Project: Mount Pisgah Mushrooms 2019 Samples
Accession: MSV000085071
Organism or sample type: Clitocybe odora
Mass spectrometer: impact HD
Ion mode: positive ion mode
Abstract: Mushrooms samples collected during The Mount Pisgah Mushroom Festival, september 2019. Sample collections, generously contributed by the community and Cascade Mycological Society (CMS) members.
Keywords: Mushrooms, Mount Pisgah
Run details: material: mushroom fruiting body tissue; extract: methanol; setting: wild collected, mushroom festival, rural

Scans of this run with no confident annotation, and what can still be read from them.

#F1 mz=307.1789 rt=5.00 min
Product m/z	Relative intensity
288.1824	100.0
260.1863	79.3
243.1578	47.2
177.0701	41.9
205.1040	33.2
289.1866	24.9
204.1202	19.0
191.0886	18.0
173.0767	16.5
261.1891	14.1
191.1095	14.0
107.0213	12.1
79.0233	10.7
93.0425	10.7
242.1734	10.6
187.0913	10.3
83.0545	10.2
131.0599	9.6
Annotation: By mass alone: 131.0599 C8H7N2+. No confident formula. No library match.

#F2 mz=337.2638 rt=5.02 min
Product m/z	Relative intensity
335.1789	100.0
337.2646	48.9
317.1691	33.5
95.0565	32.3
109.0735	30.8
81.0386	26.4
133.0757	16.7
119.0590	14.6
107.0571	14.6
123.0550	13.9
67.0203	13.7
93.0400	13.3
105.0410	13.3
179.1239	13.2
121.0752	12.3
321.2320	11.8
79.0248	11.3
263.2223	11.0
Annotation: By mass alone: 133.0757 C8H9N2+, 121.0752 C7H9N2+. No confident formula. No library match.

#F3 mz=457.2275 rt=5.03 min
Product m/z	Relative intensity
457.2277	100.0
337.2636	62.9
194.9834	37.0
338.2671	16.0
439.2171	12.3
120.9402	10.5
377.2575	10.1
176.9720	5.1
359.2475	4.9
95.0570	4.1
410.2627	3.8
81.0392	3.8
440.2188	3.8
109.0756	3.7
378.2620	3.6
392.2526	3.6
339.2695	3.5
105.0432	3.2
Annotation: Losses from the precursor: H2O to 439.2171. By mass alone: 109.0756 C6H9N2+. No confident formula. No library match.

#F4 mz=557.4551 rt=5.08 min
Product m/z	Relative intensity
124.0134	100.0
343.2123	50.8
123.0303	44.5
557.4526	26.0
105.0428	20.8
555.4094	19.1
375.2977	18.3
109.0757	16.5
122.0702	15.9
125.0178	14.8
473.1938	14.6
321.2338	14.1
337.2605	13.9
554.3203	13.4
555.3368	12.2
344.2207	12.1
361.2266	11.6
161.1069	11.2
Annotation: By mass alone: 161.1069 C10H13N2+, 109.0757 C6H9N2+. No confident formula. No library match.

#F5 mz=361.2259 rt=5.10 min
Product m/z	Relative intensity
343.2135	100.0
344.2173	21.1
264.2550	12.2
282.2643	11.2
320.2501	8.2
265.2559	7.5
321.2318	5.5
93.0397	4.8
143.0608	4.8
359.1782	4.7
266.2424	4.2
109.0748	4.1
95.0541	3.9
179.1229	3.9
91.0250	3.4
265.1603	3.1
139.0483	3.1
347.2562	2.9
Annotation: Losses from the precursor: H2O to 343.2135. Candidate ion formulas, none certain: C18H34ClN2O3+ 0.09. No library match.

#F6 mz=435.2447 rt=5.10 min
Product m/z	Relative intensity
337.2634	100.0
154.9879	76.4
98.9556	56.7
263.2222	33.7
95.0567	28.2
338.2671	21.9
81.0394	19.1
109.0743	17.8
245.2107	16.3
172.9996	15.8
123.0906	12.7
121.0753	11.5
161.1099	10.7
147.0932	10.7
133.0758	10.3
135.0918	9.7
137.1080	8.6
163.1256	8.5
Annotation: By mass alone: 137.1080 C8H13N2+, 135.0918 C8H11N2+, 133.0758 C8H9N2+, 121.0753 C7H9N2+. No confident formula. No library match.

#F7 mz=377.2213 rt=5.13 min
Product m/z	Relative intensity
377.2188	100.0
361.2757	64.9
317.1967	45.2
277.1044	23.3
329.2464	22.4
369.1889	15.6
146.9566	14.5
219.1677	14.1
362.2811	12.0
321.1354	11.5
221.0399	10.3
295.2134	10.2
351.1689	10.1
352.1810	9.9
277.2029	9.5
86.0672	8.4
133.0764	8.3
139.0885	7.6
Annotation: By mass alone: 133.0764 C8H9N2+. No confident formula. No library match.

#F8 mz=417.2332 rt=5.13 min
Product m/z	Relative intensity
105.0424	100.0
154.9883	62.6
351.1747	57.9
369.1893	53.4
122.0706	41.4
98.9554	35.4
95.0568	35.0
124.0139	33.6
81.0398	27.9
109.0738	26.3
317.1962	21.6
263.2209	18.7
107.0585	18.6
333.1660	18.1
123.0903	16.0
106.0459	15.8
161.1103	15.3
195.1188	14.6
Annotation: By mass alone: 122.0706 C6H8N3+. No confident formula. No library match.

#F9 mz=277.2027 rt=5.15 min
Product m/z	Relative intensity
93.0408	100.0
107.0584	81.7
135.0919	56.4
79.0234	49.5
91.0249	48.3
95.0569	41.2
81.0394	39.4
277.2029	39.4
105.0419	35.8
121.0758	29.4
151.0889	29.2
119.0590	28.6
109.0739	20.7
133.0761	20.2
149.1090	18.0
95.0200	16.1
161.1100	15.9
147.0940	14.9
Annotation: By mass alone: 135.0919 C8H11N2+, 133.0761 C8H9N2+, 121.0758 C7H9N2+. No confident formula. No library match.

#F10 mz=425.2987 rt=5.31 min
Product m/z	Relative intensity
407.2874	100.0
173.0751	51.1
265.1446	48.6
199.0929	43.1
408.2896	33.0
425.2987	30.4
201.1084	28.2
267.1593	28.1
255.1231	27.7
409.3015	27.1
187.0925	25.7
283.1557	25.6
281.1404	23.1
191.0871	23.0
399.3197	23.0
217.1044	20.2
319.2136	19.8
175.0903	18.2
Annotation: Losses from the precursor: H2O to 407.2874. No confident formula. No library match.

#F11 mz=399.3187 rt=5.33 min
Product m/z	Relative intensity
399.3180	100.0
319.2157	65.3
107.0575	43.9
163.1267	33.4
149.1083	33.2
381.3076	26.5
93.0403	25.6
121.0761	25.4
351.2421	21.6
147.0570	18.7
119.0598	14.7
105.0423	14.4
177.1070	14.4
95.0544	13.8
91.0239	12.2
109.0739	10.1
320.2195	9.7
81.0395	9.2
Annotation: Losses from the precursor: H2O to 381.3076. By mass alone: 121.0761 C7H9N2+, 119.0598 C7H7N2+. No confident formula. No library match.

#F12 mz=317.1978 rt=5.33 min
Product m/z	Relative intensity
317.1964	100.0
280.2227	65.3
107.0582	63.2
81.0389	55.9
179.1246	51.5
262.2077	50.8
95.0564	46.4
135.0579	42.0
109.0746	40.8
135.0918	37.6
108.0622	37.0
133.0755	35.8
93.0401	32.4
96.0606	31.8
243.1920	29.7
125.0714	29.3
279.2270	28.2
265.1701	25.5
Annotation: By mass alone: 135.0918 C8H11N2+, 133.0755 C8H9N2+, 125.0714 C6H9N2O+. No confident formula. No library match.

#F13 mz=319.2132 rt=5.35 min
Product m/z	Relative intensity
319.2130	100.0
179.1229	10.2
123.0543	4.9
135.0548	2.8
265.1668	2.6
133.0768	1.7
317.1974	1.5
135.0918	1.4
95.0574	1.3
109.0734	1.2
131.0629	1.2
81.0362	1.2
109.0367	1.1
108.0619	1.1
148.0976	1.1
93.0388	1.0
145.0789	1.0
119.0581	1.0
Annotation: By mass alone: 135.0918 C8H11N2+. No confident formula. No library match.

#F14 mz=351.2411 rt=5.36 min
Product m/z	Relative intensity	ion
351.2410	100.0	C21H32N2NaO+ (precursor)
319.2146	37.3	C20H28N2Na+ (loss of CH4O)
165.0698	25.5	C13H9+
135.0559	23.7	C7H7N2O+
177.1074	23.3
137.0356	12.4
107.0584	11.4	C4H8N2Na+
119.0589	8.6	C5H8N2Na+
95.0565	8.1
149.0723	7.9
93.0417	7.6	C3H6N2Na+
277.1685	6.8	C17H22N2Na+ (loss of C4H10O)
263.1495	6.7
320.2193	6.5
181.1390	6.3
152.0592	6.2
191.1237	6.1
209.1372	6.1
Annotation: Tentative composition C21H32N2NaO+. This ion alone may not settle the call. Confidence 0.87.

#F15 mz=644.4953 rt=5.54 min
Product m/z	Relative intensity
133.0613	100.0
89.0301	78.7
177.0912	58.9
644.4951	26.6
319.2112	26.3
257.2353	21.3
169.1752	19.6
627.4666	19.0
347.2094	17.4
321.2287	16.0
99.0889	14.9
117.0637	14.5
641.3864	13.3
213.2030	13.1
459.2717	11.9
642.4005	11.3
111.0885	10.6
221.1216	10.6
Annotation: Losses from the precursor: NH3 to 627.4666. No confident formula. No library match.

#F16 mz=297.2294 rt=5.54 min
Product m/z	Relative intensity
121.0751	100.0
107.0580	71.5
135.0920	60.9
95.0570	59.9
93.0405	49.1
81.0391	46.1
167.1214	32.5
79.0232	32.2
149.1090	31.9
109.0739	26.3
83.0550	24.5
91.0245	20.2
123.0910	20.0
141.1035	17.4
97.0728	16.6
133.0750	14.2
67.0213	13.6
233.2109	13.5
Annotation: By mass alone: 135.0920 C8H11N2+, 123.0910 C7H11N2+, 121.0751 C7H9N2+. No confident formula. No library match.

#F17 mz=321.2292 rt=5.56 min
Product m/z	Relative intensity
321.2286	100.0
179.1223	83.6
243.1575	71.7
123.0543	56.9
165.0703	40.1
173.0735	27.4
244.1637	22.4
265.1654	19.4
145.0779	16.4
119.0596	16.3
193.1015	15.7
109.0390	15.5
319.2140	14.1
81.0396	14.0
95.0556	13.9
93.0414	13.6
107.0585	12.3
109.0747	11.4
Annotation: Losses from the precursor: C4H8 to 265.1654. By mass alone: 119.0596 C7H7N2+, 109.0390 C5H5N2O+. No confident formula. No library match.

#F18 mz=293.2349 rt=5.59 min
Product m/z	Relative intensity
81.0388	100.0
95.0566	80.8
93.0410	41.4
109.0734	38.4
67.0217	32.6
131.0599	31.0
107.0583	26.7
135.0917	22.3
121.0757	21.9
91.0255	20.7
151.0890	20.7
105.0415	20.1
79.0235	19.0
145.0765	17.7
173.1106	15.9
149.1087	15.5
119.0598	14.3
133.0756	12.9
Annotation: By mass alone: 135.0917 C8H11N2+, 133.0756 C8H9N2+, 121.0757 C7H9N2+, 119.0598 C7H7N2+. No confident formula. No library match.

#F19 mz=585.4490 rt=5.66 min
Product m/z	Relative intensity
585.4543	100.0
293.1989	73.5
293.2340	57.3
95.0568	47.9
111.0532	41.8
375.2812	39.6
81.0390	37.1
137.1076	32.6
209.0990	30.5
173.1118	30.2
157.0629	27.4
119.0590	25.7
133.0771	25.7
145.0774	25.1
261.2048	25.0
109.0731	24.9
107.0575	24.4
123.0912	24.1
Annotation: By mass alone: 137.1076 C8H13N2+, 123.0912 C7H11N2+. No confident formula. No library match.

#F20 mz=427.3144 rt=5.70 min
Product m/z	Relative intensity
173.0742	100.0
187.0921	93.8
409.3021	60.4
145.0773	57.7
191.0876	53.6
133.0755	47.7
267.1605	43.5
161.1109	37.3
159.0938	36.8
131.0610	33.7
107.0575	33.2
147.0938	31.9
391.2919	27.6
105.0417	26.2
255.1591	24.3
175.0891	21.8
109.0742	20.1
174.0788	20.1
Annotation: Losses from the precursor: H2O to 409.3021, 2 H2O to 391.2919. By mass alone: 133.0755 C8H9N2+. No confident formula. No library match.

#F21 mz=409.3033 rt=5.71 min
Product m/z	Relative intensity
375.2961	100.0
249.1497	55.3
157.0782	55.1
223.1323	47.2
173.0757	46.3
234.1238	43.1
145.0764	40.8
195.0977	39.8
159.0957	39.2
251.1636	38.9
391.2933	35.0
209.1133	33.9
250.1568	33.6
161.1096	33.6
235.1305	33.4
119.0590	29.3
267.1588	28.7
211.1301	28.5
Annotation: Losses from the precursor: H2O to 391.2933. By mass alone: 145.0764 C9H9N2+. No confident formula. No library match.

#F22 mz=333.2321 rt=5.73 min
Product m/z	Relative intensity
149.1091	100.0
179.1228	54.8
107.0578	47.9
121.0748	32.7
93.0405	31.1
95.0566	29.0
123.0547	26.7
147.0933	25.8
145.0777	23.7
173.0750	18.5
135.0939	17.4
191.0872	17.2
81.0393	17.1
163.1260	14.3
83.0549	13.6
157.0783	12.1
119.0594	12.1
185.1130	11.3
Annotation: No confident formula. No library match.

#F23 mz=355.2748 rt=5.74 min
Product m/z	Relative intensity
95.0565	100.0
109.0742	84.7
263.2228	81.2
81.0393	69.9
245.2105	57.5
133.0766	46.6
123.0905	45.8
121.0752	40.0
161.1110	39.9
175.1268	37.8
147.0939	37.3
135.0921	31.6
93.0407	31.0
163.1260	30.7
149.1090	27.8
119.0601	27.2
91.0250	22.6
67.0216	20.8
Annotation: By mass alone: 135.0921 C8H11N2+, 121.0752 C7H9N2+, 119.0601 C7H7N2+. No confident formula. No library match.

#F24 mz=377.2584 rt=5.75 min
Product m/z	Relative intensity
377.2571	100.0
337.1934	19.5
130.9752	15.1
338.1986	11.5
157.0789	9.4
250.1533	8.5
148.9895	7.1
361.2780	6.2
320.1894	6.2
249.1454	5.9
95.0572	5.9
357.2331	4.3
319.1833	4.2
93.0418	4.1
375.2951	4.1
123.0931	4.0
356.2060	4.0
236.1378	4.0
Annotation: No confident formula. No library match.

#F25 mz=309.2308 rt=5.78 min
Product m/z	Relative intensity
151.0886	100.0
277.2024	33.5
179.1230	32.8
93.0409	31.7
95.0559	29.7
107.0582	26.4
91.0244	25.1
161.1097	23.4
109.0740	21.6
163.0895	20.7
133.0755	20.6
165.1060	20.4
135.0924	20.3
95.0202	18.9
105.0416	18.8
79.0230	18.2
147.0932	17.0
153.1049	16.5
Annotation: By mass alone: 133.0755 C8H9N2+. No confident formula. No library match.
